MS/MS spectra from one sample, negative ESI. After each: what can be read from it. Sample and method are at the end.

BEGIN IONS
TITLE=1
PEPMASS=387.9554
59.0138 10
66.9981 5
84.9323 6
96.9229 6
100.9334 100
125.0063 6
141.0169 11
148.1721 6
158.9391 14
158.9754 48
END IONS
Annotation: Reads as inorganic or metal-containing ion. It comes off at 1372 s. Collision energy 30.

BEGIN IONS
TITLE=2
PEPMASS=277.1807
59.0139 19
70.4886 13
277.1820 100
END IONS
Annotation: Ion formula probably C17H25O3-. This scan alone may not settle the call. It comes off at 1366 s. Collision energy 30.

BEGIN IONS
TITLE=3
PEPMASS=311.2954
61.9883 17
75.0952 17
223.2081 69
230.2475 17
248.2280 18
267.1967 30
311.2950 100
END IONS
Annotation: Ion formula probably C20H39O2-. This scan alone may not settle the call. The spectrum may be mixed. It comes off at 1362 s. Collision energy 30.

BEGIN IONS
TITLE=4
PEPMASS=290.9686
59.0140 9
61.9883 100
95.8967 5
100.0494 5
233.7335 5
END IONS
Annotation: Formula candidates: C8H5Cl2N4O4- (66% of fragment height). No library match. It comes off at 1362 s. Collision energy 30.

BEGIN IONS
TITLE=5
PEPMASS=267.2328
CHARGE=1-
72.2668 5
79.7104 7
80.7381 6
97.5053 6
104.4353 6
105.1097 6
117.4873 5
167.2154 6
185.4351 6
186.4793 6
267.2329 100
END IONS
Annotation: Ion formula probably C17H31O2-. This scan alone may not settle the call. It comes off at 1372 s. Collision energy 30.

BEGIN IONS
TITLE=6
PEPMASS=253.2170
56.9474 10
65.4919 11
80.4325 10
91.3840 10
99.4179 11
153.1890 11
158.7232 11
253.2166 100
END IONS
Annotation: Ion formula probably C16H29O2-. This scan alone may not settle the call. It comes off at 1366 s. Collision energy 30.

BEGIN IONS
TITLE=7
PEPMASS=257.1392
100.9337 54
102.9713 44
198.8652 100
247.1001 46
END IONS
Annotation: Ion formula probably C13H21O5-. This ion alone may not settle the call. The spectrum may be mixed. It comes off at 1367 s. Collision energy 30.

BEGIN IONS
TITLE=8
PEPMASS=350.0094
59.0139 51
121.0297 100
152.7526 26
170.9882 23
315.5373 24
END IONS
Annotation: The ion is C13H10N3O5P2-. It comes off at 1368 s. Collision energy 30.

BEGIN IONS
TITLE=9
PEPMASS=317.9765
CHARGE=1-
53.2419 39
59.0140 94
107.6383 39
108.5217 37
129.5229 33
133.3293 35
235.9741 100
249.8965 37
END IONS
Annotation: Probably not a sample metabolite as such: salt cluster ion, C6H11NO8PNaK-. This scan alone may not settle the call. It comes off at 1371 s. Collision energy 30.

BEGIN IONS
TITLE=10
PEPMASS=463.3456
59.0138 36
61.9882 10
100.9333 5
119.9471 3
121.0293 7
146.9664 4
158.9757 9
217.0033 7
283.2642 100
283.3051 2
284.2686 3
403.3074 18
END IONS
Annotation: Formula candidates: C25H51O5S- (45% of fragment height). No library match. The spectrum may be mixed. It comes off at 1363 s. Collision energy 30.

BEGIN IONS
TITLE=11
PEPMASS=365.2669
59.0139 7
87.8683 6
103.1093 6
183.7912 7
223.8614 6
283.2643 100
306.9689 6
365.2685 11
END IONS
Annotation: Ion formula probably C20H38NaO4-. This ion alone may not settle the call. It comes off at 1371 s. Collision energy 30.

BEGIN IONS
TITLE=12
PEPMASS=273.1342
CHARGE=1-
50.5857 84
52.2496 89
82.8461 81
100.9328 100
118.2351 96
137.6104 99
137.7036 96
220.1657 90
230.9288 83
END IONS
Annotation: Ion formula probably C13H21O6-. This scan alone may not settle the call. Some main peaks are unassigned, so the spectrum may be mixed. It comes off at 1363 s. Collision energy 30.

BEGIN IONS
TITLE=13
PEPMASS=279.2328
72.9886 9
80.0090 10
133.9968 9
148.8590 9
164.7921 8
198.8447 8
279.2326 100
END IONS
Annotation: Ion formula probably C18H31O2-. This scan alone may not settle the call. It comes off at 1371 s. Collision energy 30.

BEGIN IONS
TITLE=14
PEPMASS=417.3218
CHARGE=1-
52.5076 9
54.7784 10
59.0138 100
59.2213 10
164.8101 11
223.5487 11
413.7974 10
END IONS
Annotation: The ion is C23H45O6-. It comes off at 1366 s. Collision energy 30.

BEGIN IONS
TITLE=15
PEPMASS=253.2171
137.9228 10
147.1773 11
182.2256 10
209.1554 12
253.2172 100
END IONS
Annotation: C16H29O2-; most likely C16H30O2 as [M-H]-. No structure assigned. It comes off at 1371 s. Collision energy 30.

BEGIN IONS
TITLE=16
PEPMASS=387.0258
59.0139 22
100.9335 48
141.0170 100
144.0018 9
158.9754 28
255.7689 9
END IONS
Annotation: Probably not a sample metabolite as such: salt cluster ion, C10H15O10Na4-. It comes off at 1366 s. Collision energy 30.

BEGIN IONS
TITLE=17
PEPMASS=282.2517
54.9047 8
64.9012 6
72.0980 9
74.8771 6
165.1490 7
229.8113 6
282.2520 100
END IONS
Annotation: Ion formula probably C18H33O2-. What was isolated is the M+1 isotope of that ion. It comes off at 1367 s. Collision energy 30.

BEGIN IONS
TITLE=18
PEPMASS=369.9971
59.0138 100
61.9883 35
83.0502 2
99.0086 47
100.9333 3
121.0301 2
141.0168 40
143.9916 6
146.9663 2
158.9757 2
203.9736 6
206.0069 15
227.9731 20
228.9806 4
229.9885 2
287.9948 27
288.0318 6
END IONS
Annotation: Probably not a sample metabolite as such: magnesium adduct ion, MgC16H9NO6Cl-. The spectrum may be mixed. It comes off at 1370 s. Collision energy 30.

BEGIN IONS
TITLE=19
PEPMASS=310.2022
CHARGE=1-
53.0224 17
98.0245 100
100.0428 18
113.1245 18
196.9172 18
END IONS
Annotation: Ion formula probably C17H28NO4-. It comes off at 1366 s. Collision energy 30.

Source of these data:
Mass spectrometer: Thermo Orbitrap ID-X Tribrid
Preparation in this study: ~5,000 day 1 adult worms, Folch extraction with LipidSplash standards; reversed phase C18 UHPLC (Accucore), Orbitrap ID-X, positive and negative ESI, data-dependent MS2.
Run type: pooled QC
Method: negative mode lipidomics, C18
Sample: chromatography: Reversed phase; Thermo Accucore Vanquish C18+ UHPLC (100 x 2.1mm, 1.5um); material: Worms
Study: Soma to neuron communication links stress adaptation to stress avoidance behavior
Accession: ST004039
